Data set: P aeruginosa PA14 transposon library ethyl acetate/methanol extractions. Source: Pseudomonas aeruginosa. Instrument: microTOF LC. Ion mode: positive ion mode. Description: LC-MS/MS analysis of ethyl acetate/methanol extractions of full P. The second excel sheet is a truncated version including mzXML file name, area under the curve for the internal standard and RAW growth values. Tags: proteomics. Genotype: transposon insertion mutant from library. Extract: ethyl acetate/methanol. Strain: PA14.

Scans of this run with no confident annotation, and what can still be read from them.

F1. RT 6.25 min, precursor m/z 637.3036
581.238:100.0[C29H43O8P2+ loss of C4H8] 337.022:66.0 393.086:52.1[C15H23O8P2+] 525.180:41.0[C25H35O8P2+] 582.249:31.6 637.303:20.5[C33H51O8P2+ precursor] 469.111:18.6 147.118:15.4[C11H15+] 239.048:13.5 526.179:12.8 163.012:10.6 583.253:10.6 394.087:9.3 260.990:8.7[C5H11O8P2+] 295.111:8.3 338.022:5.6 450.300:5.4 175.014:5.1[C6H8O4P+] 356.022:5.0 620.820:4.6 549.062:4.5 276.080:4.3 227.058:4.2[C7H17O4P2+] 527.192:4.2[C25H37O8P2+] 159.081:4.0[C11H11O+] 584.244:4.0 181.022:3.5 240.068:3.4
ID: Tentative composition C33H51O8P2+.
Chance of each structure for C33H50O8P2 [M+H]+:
CC(C)(C)c1ccc(OP2(=O)OCC3(CO2)COP(=O)(Oc2ccc(C(C)(C)C)cc2C(C)(C)C)OC3)c(C(C)(C)C)c1, p=47%
other, p=53%

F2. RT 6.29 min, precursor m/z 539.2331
539.235:100.0[C36H31N2O3+ precursor] 510.194:17.4 511.197:6.0 512.201:1.4 509.182:0.9[C34H25N2O3+ loss of C2H6] 405.136:0.7[C30H17N2+] 406.144:0.6
ID: Tentatively CCN(c1ccc(C)cc1)c1ccc2c(c1)Oc1cc(C)c(Nc3ccccc3)cc1C21OC(=O)c2ccccc21 or a related isomer (C36H30N2O3, [M+H]+).
Chance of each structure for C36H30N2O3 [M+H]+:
CCN(c1ccc(C)cc1)c1ccc2c(c1)Oc1cc(C)c(Nc3ccccc3)cc1C21OC(=O)c2ccccc21, p=29%
CCN(c1ccc(C)cc1)c1ccc2c(c1)Oc1ccc(Nc3ccc(C)cc3)cc1C21OC(=O)c2ccccc21, p=6%
other, p=65%

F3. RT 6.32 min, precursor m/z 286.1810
286.182:100.0[C18H24NO2+ precursor] 186.055:67.7[C11H8NO2+] 175.063:59.6 188.069:19.8[C11H10NO2+ loss of C7H14] 172.072:12.5 160.071:12.0 189.076:11.3 146.061:10.5[C9H8NO+] 272.202:10.5 184.074:9.8[C12H10NO+] 201.072:9.4 187.074:8.2[C12H11O2+ loss of C6H13N] 165.077:7.8 133.053:7.0 220.116:7.0 147.065:6.6 270.187:6.1 158.053:5.3 230.154:5.2[C15H20NO+ loss of C3H4O] 162.061:5.0 226.085:5.0 196.063:4.9 284.204:4.9 186.996:4.7 284.310:4.7 131.061:4.4 174.065:4.4 234.940:4.4
ID: Tentative composition C18H24NO2+.
Chance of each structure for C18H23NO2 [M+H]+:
1-hydroxy-2-(non-1-en-1-yl)quinolin-4-one, CCCCCCCC=Cc1cc(=O)c2ccccc2n1O, p=20%
other, p=80%

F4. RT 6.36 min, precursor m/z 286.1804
286.182:100.0[C18H24NO2+ precursor] 186.054:59.2[C11H8NO2+] 175.064:39.2 188.070:21.0[C11H10NO2+ loss of C7H14] 159.070:15.8 146.062:13.0[C9H8NO+] 174.054:12.3[C10H8NO2+] 176.065:12.2 184.078:10.1 201.077:9.5 147.070:8.7 202.089:8.5[C12H12NO2+ loss of C6H12] 272.196:7.9 187.060:7.3 273.208:5.3 172.072:4.9 115.048:4.6 160.053:4.4 258.184:4.4[C17H24NO+ loss of CO] 230.206:4.2 200.064:4.1 129.069:3.7[C10H9+] 165.069:3.7 185.100:3.7 284.326:3.3 194.096:3.2 132.085:3.1 162.053:3.1[C9H8NO2+]
ID: C18H24NO2+; most likely C18H23NO2 as [M+H]+. No structure assigned.
Chance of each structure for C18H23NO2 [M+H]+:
1-hydroxy-2-(non-1-en-1-yl)quinolin-4-one, CCCCCCCC=Cc1cc(=O)c2ccccc2n1O, p=31%
1-hydroxy-2-[(E)-non-2-enyl]quinolin-4-one, CCCCCCC=CCc1cc(=O)c2ccccc2n1O, p=8%
3-(3-cyclohexylpropyl)-4-hydroxy-1H-quinolin-2-one, O=c1[nH]c2ccccc2c(O)c1CCCC1CCCCC1, p=4%
other, p=57%

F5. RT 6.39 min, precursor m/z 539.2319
539.231:100.0[C36H31N2O3+ precursor] 510.194:23.4 511.194:5.3 497.297:1.8 340.327:1.6 496.295:1.4 405.122:1.3[C26H17N2O3+] 84.080:1.2[C5H10N+] 341.323:1.2 509.182:1.1[C34H25N2O3+ loss of C2H6] 482.002:1.0 95.085:0.9 183.059:0.9 288.201:0.9 432.137:0.9 465.196:0.9 268.183:0.8 101.138:0.8 316.180:0.8 389.189:0.8 448.178:0.8 498.130:0.8 372.148:0.8 525.204:0.8 225.032:0.8 286.194:0.8 523.183:0.7
ID: Tentative composition C36H31N2O3+.
Chance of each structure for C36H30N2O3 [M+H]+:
CCN(c1ccc(C)cc1)c1ccc2c(c1)Oc1cc(C)c(Nc3ccccc3)cc1C21OC(=O)c2ccccc21, p=31%
CCN(c1ccc(C)cc1)c1ccc2c(c1)Oc1ccc(N(C)c3ccccc3)cc1C21OC(=O)c2ccccc21, p=4%
other, p=65%

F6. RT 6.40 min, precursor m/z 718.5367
577.516:100.0[C37H69O4+] 575.501:46.1 578.520:44.2 576.506:29.8[C33H71NO4P+] 265.252:13.1[C18H33O+] 282.281:12.8[C18H36NO+] 308.295:11.1[C20H38NO+] 109.099:9.9 339.287:9.7[C21H39O3+] 239.237:9.3[C16H31O+] 313.269:7.0 311.259:7.0[C19H35O3+] 266.255:6.1 280.261:5.8[C18H34NO+] 579.516:5.2[C33H72O5P+] 321.272:4.1 219.212:3.7 301.208:3.3 165.168:3.1 281.254:3.1
ID: C39H77NO8P+; most likely C39H76NO8P as [M+H]+. No structure assigned. A better scan would help confirm this.

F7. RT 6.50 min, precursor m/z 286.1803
286.182:100.0[C18H24NO2+ precursor] 186.056:59.7[C11H8NO2+] 175.063:44.7 198.095:11.7 188.069:10.6[C11H10NO2+ loss of C7H14] 174.057:9.5 214.089:8.1 189.085:8.0 146.056:7.5 187.058:6.8 147.068:4.9 159.066:4.7 284.323:4.5 184.076:4.4[C12H10NO+] 228.103:3.9[C14H14NO2+ loss of C4H10] 132.048:3.8 203.093:3.8 162.053:3.7[C9H8NO2+] 172.095:3.5 200.096:3.4 202.104:3.3 284.161:3.2 83.084:3.0[C6H11+] 213.081:3.0 190.086:2.8 210.095:2.8 160.071:2.5 164.064:2.5
ID: Tentative composition C18H24NO2+.
Chance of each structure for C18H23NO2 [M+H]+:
1-hydroxy-2-[(E)-non-2-enyl]quinolin-4-one, CCCCCCC=CCc1cc(=O)c2ccccc2n1O, p=11%
1-hydroxy-2-(non-1-en-1-yl)quinolin-4-one, CCCCCCCC=Cc1cc(=O)c2ccccc2n1O, p=7%
3-(3-cyclohexylpropyl)-4-hydroxy-1H-quinolin-2-one, O=c1[nH]c2ccccc2c(O)c1CCCC1CCCCC1, p=5%
other, p=77%

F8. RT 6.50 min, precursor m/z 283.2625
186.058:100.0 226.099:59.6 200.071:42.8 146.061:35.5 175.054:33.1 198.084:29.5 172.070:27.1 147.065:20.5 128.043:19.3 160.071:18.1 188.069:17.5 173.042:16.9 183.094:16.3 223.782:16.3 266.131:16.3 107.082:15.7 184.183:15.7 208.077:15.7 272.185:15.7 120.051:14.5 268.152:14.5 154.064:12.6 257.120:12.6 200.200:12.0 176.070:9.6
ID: Tentative composition C18H35O2+. A better scan would help confirm this. Much of the strong signal is not assigned to this ion.

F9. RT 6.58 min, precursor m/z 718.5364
577.515:100.0[C37H69O4+] 575.505:49.3[C37H67O4+] 578.524:35.6[C33H73NO4P+] 576.508:22.9 265.252:13.4[C18H33O+] 95.084:12.6 280.254:12.6 282.280:12.1[C18H36NO+] 239.240:11.3[C16H31O+] 339.285:10.3[C21H39O3+] 247.242:9.3[C18H31+] 308.294:9.1[C20H38NO+] 579.529:8.6 311.273:7.0[C23H35+] 313.270:6.8 406.319:6.6 123.122:6.1 149.125:5.8 121.093:5.5 191.185:5.3 266.257:5.3 281.265:4.8 340.194:4.5 109.098:4.4 221.224:3.9 151.143:3.6 97.101:3.4 110.098:3.4
ID: A weak lead: PE 34:1, C39H76NO8P, [M+H]+. A better scan would help confirm this.

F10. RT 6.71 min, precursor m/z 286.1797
286.181:100.0[C18H24NO2+ precursor] 186.057:52.3[C11H8NO2+] 175.063:37.4 146.056:27.0 188.069:24.2[C11H10NO2+ loss of C7H14] 200.066:13.8 176.067:10.8 201.080:10.1 159.073:9.4 177.073:9.2 184.078:8.5[C12H10NO+] 198.088:8.1 147.065:7.0 158.058:5.8[C10H8NO+] 176.149:5.1 171.085:5.0 118.062:4.8 162.049:4.8 183.064:4.8 203.087:4.8 187.060:4.7 157.101:4.6[C12H13+] 213.118:4.4 226.060:4.0 273.185:4.0 172.074:3.8[C11H10NO+] 214.104:3.8 199.101:3.6
ID: Tentative composition C18H24NO2+. A better scan would help confirm this.
Chance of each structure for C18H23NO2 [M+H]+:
1-hydroxy-2-(non-1-en-1-yl)quinolin-4-one, CCCCCCCC=Cc1cc(=O)c2ccccc2n1O, p=19%
1-hydroxy-2-[(E)-non-2-enyl]quinolin-4-one, CCCCCCC=CCc1cc(=O)c2ccccc2n1O, p=5%
other, p=76%

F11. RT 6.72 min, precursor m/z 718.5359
577.517:100.0[C37H69O4+] 575.498:48.7 578.525:22.3[C33H73NO4P+] 282.277:11.8[C18H36NO+] 576.507:11.0[C33H71NO4P+] 237.218:9.9 265.249:8.6 579.532:8.4 123.115:8.3[C9H15+] 95.085:7.3[C7H11+] 339.286:6.7[C21H39O3+] 97.103:6.4[C7H13+] 313.266:5.9 407.139:5.7 308.291:5.5 135.120:5.3 280.272:5.2 256.926:4.9 121.101:4.7[C9H13+] 266.255:4.3 687.458:4.1 149.134:4.0 349.712:4.0 260.168:3.9 191.177:3.7 238.224:3.7 239.223:3.7 408.134:3.6
ID: A weak lead: PE 34:1, C39H76NO8P, [M+H]+. A better scan would help confirm this.

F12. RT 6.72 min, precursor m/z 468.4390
368.348:100.0 311.290:60.7 369.357:22.9 85.059:10.6 102.092:9.5[C5H12NO+] 249.270:9.2 411.295:8.3 116.055:7.7 172.120:7.7 328.318:7.7[C20H42NO2+] 466.442:7.7 302.060:7.2 287.160:6.6 313.296:6.6 394.459:6.0 267.275:5.7 315.217:5.7
ID: [M+H]+ of C29H57NO3; probably CCCCCCCCCCCCCCCCCC(=O)OCCN1C(C)(C)CC(O)CC1(C)C or a near isomer.
Chance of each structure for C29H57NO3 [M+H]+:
CCCCCCCCCCCCCCCCCC(=O)OCCN1C(C)(C)CC(O)CC1(C)C, p=72%
other, p=28%

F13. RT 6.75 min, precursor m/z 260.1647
260.164:100.0[C16H22NO2+ precursor] 175.064:28.0 188.070:16.0[C11H10NO2+ loss of C5H12] 186.058:11.5 147.066:7.4 258.155:7.4 159.066:6.0 214.124:5.6[C14H16NO+ loss of C2H6O] 176.069:3.4 189.076:3.4 129.051:3.1 148.071:2.8 187.118:2.8 172.095:2.5 118.069:2.3 242.086:2.1 146.064:1.9 173.092:1.9
ID: C16H22NO2+; most likely C16H21NO2 as [M+H]+. No structure assigned.
Chance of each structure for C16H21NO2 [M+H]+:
2-heptyl-3-hydroxy-4(1H)-Quinolone, CCCCCCCc1nc2ccccc2c(O)c1O, p=24%
other, p=76%

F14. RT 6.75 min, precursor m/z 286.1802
286.180:100.0[C18H24NO2+ precursor] 186.055:61.0[C11H8NO2+] 175.059:43.4 176.070:11.9[C10H10NO2+] 146.062:11.5 159.073:9.2 202.086:9.1[C12H12NO2+ loss of C6H12] 174.057:8.0[C10H8NO2+] 201.075:8.0 187.061:7.4 172.078:6.0 147.065:5.6 188.066:5.6 162.061:5.4 198.086:5.3 151.049:4.5 204.187:4.0 213.118:3.9 160.039:3.6[C9H6NO2+] 200.065:3.6 242.126:3.6 94.062:3.4 184.070:3.4 203.096:3.4 260.164:3.3[C16H22NO2+ loss of C2H2] 264.137:3.3 133.098:3.2 284.337:3.2
ID: Tentative composition C18H24NO2+.
Chance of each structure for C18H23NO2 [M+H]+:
1-hydroxy-2-(non-1-en-1-yl)quinolin-4-one, CCCCCCCC=Cc1cc(=O)c2ccccc2n1O, p=21%
1-hydroxy-2-[(E)-non-2-enyl]quinolin-4-one, CCCCCCC=CCc1cc(=O)c2ccccc2n1O, p=7%
other, p=72%

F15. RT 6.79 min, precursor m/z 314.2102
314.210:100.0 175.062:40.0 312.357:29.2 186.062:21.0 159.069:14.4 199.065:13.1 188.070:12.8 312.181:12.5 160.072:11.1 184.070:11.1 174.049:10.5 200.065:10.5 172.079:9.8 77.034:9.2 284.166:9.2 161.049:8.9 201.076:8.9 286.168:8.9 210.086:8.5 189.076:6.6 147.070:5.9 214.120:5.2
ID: Tentative composition C20H28NO2+. A better scan would help confirm this.

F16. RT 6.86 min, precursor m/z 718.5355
577.518:100.0[C37H69O4+] 575.500:34.2 578.526:24.3[C33H73NO4P+] 265.255:19.3[C18H33O+] 239.235:15.3[C16H31O+] 576.509:15.2[C33H71NO4P+] 237.224:9.4 339.292:8.5 109.100:7.8[C8H13+] 282.280:6.7[C18H36NO+] 97.103:6.2[C7H13+] 110.104:6.2 280.264:5.9[C18H34NO+] 123.115:5.5[C9H15+] 165.168:5.3 221.234:5.0 286.178:4.9 85.100:4.5[C6H13+] 273.976:4.4 579.552:4.0 407.271:3.8 534.566:3.8 122.113:3.7 249.139:3.7 127.071:3.6 135.113:3.6 151.142:3.6 219.213:3.6
ID: C39H77NO8P+; most likely C39H76NO8P as [M+H]+. No structure assigned. A better scan would help confirm this.

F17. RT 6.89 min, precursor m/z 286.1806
286.179:100.0[C18H24NO2+ precursor] 175.061:58.7 186.055:52.5[C11H8NO2+] 188.070:24.0[C11H10NO2+ loss of C7H14] 187.054:9.9 159.069:8.3 146.060:7.5[C9H8NO+] 192.068:6.7 189.077:6.6 147.068:6.5 174.053:5.8[C10H8NO2+] 176.070:5.4[C10H10NO2+] 162.056:5.1[C9H8NO2+] 184.074:5.1[C12H10NO+] 200.101:4.3 216.106:4.1 268.173:4.1[C18H22NO+ loss of H2O] 202.084:3.8 249.139:3.8 170.086:3.6 201.078:3.6 230.119:3.3[C14H16NO2+ loss of C4H8] 177.073:3.2 117.060:2.8 196.090:2.6 133.046:2.5 118.069:2.3 276.344:2.3
ID: C18H24NO2+; most likely C18H23NO2 as [M+H]+. No structure assigned.
Chance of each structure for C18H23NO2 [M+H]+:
1-hydroxy-2-(non-1-en-1-yl)quinolin-4-one, CCCCCCCC=Cc1cc(=O)c2ccccc2n1O, p=41%
CCCCCCCC=Cc1[nH]c2ccccc2c(=O)c1O (in silico), p=5%
other, p=54%

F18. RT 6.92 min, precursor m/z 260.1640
260.166:100.0[C16H22NO2+ precursor] 175.063:59.4 147.064:24.8 146.058:12.6[C9H8NO+] 186.058:11.0 189.074:10.2 258.151:8.4 159.069:8.0 176.069:6.8 188.075:6.5 190.077:4.7 161.041:3.8 185.092:3.7 199.101:3.5 132.081:3.4[C9H10N+] 214.124:3.1[C14H16NO+ loss of C2H6O] 148.064:3.0 242.156:2.8[C16H20NO+ loss of H2O] 243.050:2.8 170.178:2.7
ID: C16H22NO2+; most likely C16H21NO2 as [M+H]+. No structure assigned.
Chance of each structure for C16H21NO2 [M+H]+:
2-heptyl-3-hydroxy-4(1H)-Quinolone, CCCCCCCc1nc2ccccc2c(O)c1O, p=38%
other, p=62%

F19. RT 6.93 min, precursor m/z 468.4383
368.353:100.0[C23H46NO2+] 311.293:47.7[C20H39O2+] 312.299:18.7 369.362:13.5 102.086:11.6 328.332:11.0 192.148:9.4 310.213:8.3 370.354:8.3 123.115:7.4[C9H15+] 95.079:6.1 109.097:6.1 202.053:6.1 259.168:5.5 329.308:5.5[C20H41O3+] 394.396:5.5 368.187:3.6
ID: Tentatively CCCCCCCCCCCCCCCCCC(=O)OCCN1C(C)(C)CC(O)CC1(C)C or a related isomer (C29H57NO3, [M+H]+).
Chance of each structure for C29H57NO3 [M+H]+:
CCCCCCCCCCCCCCCCCC(=O)OCCN1C(C)(C)CC(O)CC1(C)C, p=55%
other, p=45%
